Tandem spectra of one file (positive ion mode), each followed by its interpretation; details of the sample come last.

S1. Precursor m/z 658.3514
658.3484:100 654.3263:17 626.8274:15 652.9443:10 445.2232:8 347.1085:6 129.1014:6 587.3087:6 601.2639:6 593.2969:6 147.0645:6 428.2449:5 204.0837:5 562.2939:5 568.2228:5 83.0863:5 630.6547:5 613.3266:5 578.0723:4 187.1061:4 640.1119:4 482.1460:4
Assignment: Neutral losses: CH3NO to 613.3266. Low-mass fragments fit 83.0863 C6H11+. No formula scored well. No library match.

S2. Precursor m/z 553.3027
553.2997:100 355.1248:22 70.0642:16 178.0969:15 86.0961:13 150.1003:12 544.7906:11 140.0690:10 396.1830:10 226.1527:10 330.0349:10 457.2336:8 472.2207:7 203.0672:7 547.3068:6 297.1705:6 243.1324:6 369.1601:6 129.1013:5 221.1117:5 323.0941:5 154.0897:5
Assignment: Low-mass fragments fit 86.0961 C5H12N+, 70.0642 C4H8N+. No formula scored well. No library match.

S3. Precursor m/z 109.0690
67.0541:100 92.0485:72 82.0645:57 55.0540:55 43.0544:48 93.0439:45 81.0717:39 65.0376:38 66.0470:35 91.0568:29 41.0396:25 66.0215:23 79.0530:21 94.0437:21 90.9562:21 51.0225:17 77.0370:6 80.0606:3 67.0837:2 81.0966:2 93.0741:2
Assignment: No formula scored well. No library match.

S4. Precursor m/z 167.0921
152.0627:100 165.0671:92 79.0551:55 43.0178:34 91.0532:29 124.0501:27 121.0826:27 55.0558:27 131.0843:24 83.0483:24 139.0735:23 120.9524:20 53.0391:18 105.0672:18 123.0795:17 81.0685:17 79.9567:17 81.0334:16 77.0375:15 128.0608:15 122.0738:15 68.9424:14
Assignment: No formula scored well. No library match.

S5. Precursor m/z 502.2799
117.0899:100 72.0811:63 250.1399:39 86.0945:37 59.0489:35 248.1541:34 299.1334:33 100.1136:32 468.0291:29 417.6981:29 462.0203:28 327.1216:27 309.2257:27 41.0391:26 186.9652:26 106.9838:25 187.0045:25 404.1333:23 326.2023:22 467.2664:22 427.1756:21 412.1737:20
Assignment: Low-mass fragments fit 72.0811 C4H10N+, 59.0489 C3H7O+, 41.0391 C3H5+. No formula scored well. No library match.

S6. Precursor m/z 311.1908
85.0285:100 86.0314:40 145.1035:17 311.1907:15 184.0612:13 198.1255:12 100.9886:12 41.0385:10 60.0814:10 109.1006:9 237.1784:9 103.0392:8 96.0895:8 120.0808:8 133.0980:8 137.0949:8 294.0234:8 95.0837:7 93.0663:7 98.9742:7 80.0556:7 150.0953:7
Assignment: Low-mass fragments fit 120.0808 C8H10N+, 109.1006 C8H13+, 103.0392 C4H7O3+, 85.0285 C4H5O2+, 60.0814 C3H10N+, 41.0385 C3H5+. No formula scored well. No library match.

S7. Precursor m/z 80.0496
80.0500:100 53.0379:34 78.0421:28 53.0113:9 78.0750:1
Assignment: The ion is C5H6N+.

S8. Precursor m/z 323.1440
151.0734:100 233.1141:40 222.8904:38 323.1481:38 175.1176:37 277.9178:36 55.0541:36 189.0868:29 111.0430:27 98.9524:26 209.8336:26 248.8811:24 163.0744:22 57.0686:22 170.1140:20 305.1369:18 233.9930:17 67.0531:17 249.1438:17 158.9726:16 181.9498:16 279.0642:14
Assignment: Neutral losses: C2H2O3 to 249.1438. Low-mass fragments fit 55.0541 C4H7+. No formula scored well. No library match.

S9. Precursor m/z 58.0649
42.0341:100[C2H4N+ (CH4 lost)] 58.0653:92[C3H8N+ precursor] 43.0426:74 56.0493:62 55.9344:48 42.0574:5
Assignment: Likely formula C3H7N ([M+H]+, ion C3H8N+).
Chance of each structure for C3H7N [M+H]+: Azetidine, C1CNC1 (9%) | Allylamine, C=CCN (3%) | none of these (88%)

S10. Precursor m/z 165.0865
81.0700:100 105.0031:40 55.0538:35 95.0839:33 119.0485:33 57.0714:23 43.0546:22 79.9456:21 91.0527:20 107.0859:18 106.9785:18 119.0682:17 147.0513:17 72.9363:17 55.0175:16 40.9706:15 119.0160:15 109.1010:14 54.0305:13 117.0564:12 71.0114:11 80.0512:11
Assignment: Low-mass fragments fit 109.1010 C8H13+, 55.0538 C4H7+, 55.0175 C3H3O+. No formula scored well. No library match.

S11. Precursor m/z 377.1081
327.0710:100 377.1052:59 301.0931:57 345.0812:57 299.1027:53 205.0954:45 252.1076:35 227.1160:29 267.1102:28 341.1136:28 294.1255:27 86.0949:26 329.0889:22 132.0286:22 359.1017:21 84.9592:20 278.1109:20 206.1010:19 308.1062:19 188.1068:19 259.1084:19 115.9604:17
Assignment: Neutral losses: CH4O to 345.0812. No formula scored well. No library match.

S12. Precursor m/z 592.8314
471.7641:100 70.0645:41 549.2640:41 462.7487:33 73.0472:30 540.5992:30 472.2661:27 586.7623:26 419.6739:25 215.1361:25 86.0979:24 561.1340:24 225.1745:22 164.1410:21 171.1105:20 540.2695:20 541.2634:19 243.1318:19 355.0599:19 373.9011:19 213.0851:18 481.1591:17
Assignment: Low-mass fragments fit 70.0645 C4H8N+. No formula scored well. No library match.

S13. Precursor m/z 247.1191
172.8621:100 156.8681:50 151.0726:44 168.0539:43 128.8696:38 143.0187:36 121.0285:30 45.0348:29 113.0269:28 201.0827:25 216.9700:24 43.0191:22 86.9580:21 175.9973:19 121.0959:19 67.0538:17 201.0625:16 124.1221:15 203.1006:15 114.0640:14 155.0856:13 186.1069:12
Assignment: Low-mass fragments fit 155.0856 C12H11+, 121.0959 C4H13N2O2+, 67.0538 C5H7+. No formula scored well. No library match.

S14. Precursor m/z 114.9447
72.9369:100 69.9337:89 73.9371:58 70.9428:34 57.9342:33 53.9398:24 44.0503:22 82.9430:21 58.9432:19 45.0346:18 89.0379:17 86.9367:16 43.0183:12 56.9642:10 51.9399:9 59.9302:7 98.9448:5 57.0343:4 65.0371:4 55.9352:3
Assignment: Likely inorganic or metal-containing ion.

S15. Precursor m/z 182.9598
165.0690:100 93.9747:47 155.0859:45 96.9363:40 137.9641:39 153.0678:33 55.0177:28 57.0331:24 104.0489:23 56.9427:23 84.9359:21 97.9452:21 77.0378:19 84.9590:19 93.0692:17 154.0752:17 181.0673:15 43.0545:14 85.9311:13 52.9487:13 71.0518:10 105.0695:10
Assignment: No formula scored well. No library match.

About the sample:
Organism or sample type: Homo sapiens
Mass spectrometer: 6545 Q-TOF LC/MS
Title: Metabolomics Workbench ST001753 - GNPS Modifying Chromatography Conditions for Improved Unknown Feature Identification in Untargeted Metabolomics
